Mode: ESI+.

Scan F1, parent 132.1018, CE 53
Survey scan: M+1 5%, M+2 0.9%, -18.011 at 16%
72.0809; 100 "C4H10N+ (loss of C2H4O2)" / 115.0753; 97 "C6H11O2+ (loss of NH3)" / 132.1018; 60 "C6H14NO2+ precursor" / 55.0545; 27 "C4H7+ (loss of C2H7NO2)" / 114.0908; 25 "C6H12NO+ (loss of H2O)"
128.8918; 23 / 70.9036; 22 / 50.0420; 17
Annotation: Ion C6H14NO2+, likely [M+H]+ of C6H13NO2; structure open. Elutes at 8.5 min.

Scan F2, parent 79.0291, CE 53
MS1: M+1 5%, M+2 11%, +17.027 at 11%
52.0187; 100 "C3H2N+ (loss of HCN)" / 63.9979; 14 / 79.0292; 13 "C4H3N2+ precursor" / 66.0339; 6 / 74.7948; 5
73.6634; 5 / 53.1994; 4 / 71.4111; 4 / 57.0282; 4 / 53.1691; 4
Annotation: Ion C4H3N2+, likely [M+H]+ of C4H2N2; structure open. Elutes at 8.5 min.
Structure candidates for C4H2N2 [M+H]+, most likely first: 0.30 fumaronitrile, N#CC=CC#N | 0.70 something else

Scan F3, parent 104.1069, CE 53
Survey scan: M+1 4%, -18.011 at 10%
104.1071; 100 "C5H14NO+ precursor" / 60.0811; 28 "C3H10N+ (loss of C2H4O)" / 58.0654; 11 "C3H8N+ (loss of C2H6O)" / 58.0630; 2
Annotation: Tentatively Choline, C[N+](C)(C)CCO or a related isomer (C5H14NO, [M]+). Class: Organonitrogen compounds. Elutes at 8.5 min.
Structure candidates, most likely first: 0.39 Choline, C[N+](C)(C)CCO as [M]+ | 0.03 1-(trimethylazaniumyl)ethanolate, CC([O-])[N+](C)(C)C as [M+H]+ | 0.58 something else

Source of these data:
Acquired on: Thermo Q Exactive Orbitrap
Run details: run type: blank
Data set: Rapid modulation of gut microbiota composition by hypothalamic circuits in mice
